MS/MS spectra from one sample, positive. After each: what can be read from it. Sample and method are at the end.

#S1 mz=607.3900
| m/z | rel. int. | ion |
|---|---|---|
| 265.2061 | 4 |  |
| 266.2208 | 4 |  |
| 495.2782 | 12 |  |
| 551.3280 | 100 | C34H48O4P+ |
| 552.0005 | 4 |  |
-> Best ion formula, uncertain: C38H56O4P+. This scan alone may not settle the call. Confidence 0.70. RT 52.0 min.
Possible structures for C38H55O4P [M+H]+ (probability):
  CC(C)(C)c1ccc(OP(=O)(Oc2ccc(C(C)(C)C)cc2C(C)(C)C)Oc2ccc(C(C)(C)C)cc2C(C)(C)C)cc1 (in silico): 0.09
  (2-tert-butylphenyl) bis(2,4-ditert-butylphenyl) phosphate, CC(C)(C)c1ccc(OP(=O)(Oc2ccccc2C(C)(C)C)Oc2ccc(C(C)(C)C)cc2C(C)(C)C)c(C(C)(C)C)c1: 0.04
  other: 0.87

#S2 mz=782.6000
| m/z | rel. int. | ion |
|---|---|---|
| 146.9811 | 9 |  |
| 184.0726 | 100 | C5H15NO4P+ |
| 389.3035 | 9 | C25H41O3+ |
| 390.3067 | 17 |  |
| 391.3098 | 12 |  |
| 393.2940 | 4 |  |
| 577.5155 | 4 |  |
| 599.4984 | 7 | C39H67O4+ |
-> Best ion formula, uncertain: C45H85NO7P+. Likely class: Glycerophospholipids. This scan alone may not settle the call. Confidence 0.87. RT 52.2 min.

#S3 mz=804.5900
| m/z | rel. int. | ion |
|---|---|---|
| 184.0056 | 18 |  |
| 185.0034 | 4 |  |
| 385.2750 | 30 | C28H35N+• |
| 420.2998 | 100 |  |
| 420.9308 | 5 |  |
| 605.5670 | 5 |  |
| 663.6022 | 3 |  |
| 760.5736 | 6 |  |
| 761.5516 | 3 |  |
| 786.6058 | 15 |  |
-> Best ion formula, uncertain: C47H83NO7P+. Likely class: Glycerophospholipids. Confidence 0.89. RT 52.5 min.

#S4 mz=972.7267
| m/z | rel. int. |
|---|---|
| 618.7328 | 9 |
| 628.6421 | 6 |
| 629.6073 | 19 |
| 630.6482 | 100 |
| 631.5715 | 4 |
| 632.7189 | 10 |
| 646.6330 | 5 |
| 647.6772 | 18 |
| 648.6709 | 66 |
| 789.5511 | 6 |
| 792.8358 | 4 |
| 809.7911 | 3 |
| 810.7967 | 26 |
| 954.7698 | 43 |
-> Best ion formula, uncertain: C54H102NO13+. This scan alone may not settle the call. RT 52.7 min.

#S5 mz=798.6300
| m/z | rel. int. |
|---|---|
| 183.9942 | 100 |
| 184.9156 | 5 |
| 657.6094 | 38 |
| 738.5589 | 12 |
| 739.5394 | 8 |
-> Best ion formula, uncertain: C46H89NO7P+. RT 52.7 min.

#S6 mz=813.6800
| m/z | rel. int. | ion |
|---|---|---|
| 184.0379 | 100 | C11H6NO2+ |
| 628.6054 | 15 |  |
| 795.7371 | 23 |  |
-> C47H94N2O6P+; most likely C47H93N2O6P as [M+H]+. No structure assigned. This scan alone may not settle the call. Confidence 0.72. RT 53.0 min.

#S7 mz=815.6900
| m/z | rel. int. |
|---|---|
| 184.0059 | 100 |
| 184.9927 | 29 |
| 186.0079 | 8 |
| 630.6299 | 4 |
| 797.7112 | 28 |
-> Best ion formula, uncertain: C51H92NO6+. The selected precursor is its M+1 isotope peak. RT 53.8 min.

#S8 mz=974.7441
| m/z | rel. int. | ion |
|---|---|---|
| 632.7169 | 14 |  |
| 650.6440 | 100 | C42H84NO3+ |
| 812.6539 | 15 | C47H90NO9+ |
| 956.7914 | 9 |  |
-> Likely the lipid Hex2Cer 42:1;O2 (C54H103NO13, [M+H]+). Confidence 0.80. RT 53.9 min.

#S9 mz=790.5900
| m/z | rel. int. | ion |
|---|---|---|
| 184.0220 | 31 |  |
| 185.0002 | 7 |  |
| 605.5831 | 100 | C40H77O3+ |
| 649.5500 | 11 | C37H78O6P+ |
-> Best ion formula, uncertain: C43H85NO9P+. Confidence 0.63. RT 53.9 min.

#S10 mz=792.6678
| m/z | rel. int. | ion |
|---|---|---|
| 184.0086 | 12 |  |
| 264.2121 | 46 |  |
| 600.6332 | 4 |  |
| 607.5763 | 7 |  |
| 612.6057 | 100 | C42H78NO+ |
| 613.2656 | 4 |  |
| 614.6123 | 14 |  |
| 630.6111 | 30 |  |
| 651.5557 | 16 | C40H75O6+ |
-> A weak lead: HexCer 42:2;O2, C48H91NO8, [M+H-H2O]+. Confidence 0.70. RT 54.3 min.

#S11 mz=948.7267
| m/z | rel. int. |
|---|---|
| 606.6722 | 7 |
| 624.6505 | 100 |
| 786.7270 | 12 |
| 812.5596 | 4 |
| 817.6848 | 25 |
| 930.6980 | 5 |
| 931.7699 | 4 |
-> Best ion formula, uncertain: C52H102NO13+. This scan alone may not settle the call. RT 54.7 min.

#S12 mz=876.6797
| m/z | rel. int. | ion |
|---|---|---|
| 184.0149 | 87 | C7H7NO3P+ |
| 577.5384 | 17 |  |
| 603.6671 | 8 |  |
| 691.7446 | 9 |  |
| 735.6627 | 100 | C50H87O3+ |
| 745.6863 | 5 |  |
| 859.7913 | 5 |  |
-> Best ion formula, uncertain: C52H95NO7P+. RT 55.3 min.

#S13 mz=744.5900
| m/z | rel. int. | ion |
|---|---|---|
| 184.0279 | 100 | C8H9O3P+• |
| 339.2804 | 8 |  |
| 353.3027 | 5 | C22H41O3+ |
| 364.2340 | 4 |  |
| 367.3123 | 3 |  |
| 378.2763 | 11 |  |
| 392.3087 | 19 |  |
| 406.3156 | 38 |  |
| 420.3536 | 10 |  |
| 504.4670 | 8 |  |
| 603.5862 | 99 |  |
| 726.6126 | 11 |  |
-> Best ion formula, uncertain: C42H83NO7P+. This scan alone may not settle the call. Confidence 0.61. RT 55.4 min.

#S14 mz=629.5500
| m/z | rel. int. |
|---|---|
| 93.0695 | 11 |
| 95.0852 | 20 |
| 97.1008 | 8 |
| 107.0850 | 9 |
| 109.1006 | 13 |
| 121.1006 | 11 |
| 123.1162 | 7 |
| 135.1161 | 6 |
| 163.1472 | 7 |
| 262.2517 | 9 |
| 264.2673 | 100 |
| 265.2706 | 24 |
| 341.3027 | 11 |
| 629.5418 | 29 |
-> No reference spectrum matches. Formula: undetermined. By mass alone: 163.1472 C12H19+, 135.1161 C10H15+, 123.1162 C9H15+, 121.1006 C9H13+, 109.1006 C8H13+, 107.0850 C8H11+, 97.1008 C7H13+, 95.0852 C7H11+, 93.0695 C7H9+. RT 55.9 min.

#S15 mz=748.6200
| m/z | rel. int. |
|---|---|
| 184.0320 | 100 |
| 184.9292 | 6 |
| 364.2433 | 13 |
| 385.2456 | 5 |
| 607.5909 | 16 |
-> Best ion formula, uncertain: C42H87NO7P+. This scan alone may not settle the call. RT 55.9 min.

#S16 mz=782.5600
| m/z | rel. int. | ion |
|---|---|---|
| 146.9812 | 13 | C2H5NaO4P+ |
| 184.0727 | 100 |  |
| 264.2676 | 4 |  |
| 363.2879 | 6 | C23H39O3+ |
| 391.3189 | 5 | C25H43O3+ |
| 577.5167 | 6 |  |
| 599.4989 | 10 |  |
-> Best ion formula, uncertain: C42H82NNaO8P+. Confidence 0.64. RT 56.2 min.

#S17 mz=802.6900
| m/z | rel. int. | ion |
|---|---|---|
| 184.0503 | 100 | C12H8O2+• |
| 185.0240 | 11 |  |
| 640.6588 | 7 | C41H86NO3+ |
| 661.6512 | 8 |  |
| 784.7197 | 15 |  |
-> Best ion formula, uncertain: C50H92NO6+. This scan alone may not settle the call. Confidence 0.58. RT 56.3 min.

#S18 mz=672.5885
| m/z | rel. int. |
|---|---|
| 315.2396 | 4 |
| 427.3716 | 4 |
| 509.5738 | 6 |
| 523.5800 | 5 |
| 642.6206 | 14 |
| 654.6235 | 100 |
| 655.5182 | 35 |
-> Best ion formula, uncertain: C43H78NO4+. This ion alone may not settle the call. Much of the strong signal is not assigned to this ion. RT 56.5 min.

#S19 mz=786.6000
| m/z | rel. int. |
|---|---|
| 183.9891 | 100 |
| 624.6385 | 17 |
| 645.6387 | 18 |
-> Best ion formula, uncertain: C44H85NO8P+. This scan alone may not settle the call. RT 56.7 min.

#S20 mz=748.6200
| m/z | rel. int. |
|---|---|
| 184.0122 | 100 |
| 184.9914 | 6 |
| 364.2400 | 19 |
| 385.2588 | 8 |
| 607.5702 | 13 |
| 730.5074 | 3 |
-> Best ion formula, uncertain: C42H87NO7P+. Likely class: Glycerophospholipids. This scan alone may not settle the call. Confidence 0.81. RT 57.1 min.

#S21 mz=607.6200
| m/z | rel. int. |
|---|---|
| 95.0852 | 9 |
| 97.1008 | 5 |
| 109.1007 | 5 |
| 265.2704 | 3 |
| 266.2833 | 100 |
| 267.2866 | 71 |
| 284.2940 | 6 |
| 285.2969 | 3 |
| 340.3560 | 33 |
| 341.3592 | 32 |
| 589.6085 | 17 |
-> Best ion formula, uncertain: C40H80NO2+. The selected precursor is its M+1 isotope peak. Confidence 0.53. RT 58.1 min.

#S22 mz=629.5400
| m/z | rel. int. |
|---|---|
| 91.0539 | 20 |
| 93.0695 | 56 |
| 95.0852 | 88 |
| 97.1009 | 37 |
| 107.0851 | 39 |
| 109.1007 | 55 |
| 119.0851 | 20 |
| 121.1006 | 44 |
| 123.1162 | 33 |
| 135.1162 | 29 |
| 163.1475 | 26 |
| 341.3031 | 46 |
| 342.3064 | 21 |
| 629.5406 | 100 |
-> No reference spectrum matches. Candidate ion formulas, none certain: C36H73N2O6+, score 0.10. By mass alone: 163.1475 C12H19+, 135.1162 C10H15+, 123.1162 C9H15+, 121.1006 C9H13+, 119.0851 C9H11+, 109.1007 C8H13+, 107.0851 C8H11+, 97.1009 C7H13+, 95.0852 C7H11+, 93.0695 C7H9+, 91.0539 C7H7+. RT 58.1 min.

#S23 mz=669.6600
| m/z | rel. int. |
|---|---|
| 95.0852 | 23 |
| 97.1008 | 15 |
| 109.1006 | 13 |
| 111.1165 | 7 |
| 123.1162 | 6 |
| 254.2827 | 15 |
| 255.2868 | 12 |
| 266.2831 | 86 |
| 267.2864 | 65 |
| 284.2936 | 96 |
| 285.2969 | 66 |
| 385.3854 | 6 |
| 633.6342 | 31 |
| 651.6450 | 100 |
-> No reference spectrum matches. Formula: undetermined. By mass alone: 123.1162 C9H15+, 111.1165 C8H15+, 109.1006 C8H13+, 97.1008 C7H13+, 95.0852 C7H11+. RT 58.3 min.

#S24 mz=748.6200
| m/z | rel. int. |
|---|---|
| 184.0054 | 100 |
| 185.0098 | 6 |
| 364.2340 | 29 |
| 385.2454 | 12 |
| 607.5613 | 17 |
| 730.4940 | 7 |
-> Best ion formula, uncertain: C42H87NO7P+. This scan alone may not settle the call. Much of the strong signal is not assigned to this ion. RT 58.3 min.

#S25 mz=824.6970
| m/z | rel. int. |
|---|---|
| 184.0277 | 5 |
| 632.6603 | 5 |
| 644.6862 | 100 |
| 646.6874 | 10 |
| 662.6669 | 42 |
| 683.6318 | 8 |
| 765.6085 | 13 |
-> Best ion formula, uncertain: C49H94NO8+. This scan alone may not settle the call. RT 58.8 min.

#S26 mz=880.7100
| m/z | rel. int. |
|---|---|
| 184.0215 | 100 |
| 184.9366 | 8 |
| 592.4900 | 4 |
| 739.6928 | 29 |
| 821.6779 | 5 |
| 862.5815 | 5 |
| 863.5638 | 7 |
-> Best ion formula, uncertain: C52H99NO7P+. Much of the strong signal is not assigned to this ion. RT 58.9 min.

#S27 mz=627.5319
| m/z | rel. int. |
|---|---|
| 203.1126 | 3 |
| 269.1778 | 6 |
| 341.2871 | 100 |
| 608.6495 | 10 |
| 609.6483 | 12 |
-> Best ion formula, uncertain: C41H71O4+. This scan alone may not settle the call. RT 59.4 min.

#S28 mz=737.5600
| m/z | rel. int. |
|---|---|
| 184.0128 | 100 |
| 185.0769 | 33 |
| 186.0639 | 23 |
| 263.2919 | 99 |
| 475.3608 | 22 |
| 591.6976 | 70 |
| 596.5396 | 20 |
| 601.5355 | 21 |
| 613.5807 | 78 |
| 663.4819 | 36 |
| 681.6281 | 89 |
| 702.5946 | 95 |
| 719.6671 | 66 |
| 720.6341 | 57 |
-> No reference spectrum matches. Formula: undetermined. Mass differences fit C2H8NO4P to 596.5396. RT 59.4 min.

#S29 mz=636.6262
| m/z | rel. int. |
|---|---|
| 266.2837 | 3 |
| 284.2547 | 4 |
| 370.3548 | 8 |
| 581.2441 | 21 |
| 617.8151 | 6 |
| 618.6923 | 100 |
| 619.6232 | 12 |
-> Best ion formula, uncertain: C41H82NO3+. RT 59.6 min.

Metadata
Organism or sample type: Homo sapiens
Instrument: LTQ Orbitrap Velos
Preparation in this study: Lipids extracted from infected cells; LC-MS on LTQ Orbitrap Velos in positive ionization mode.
Material: cells
Dose: MOI 5
Method: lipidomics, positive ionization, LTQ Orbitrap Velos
Time: 60 h post-infection
Strain: 2B4
Treatment: mock infection
Data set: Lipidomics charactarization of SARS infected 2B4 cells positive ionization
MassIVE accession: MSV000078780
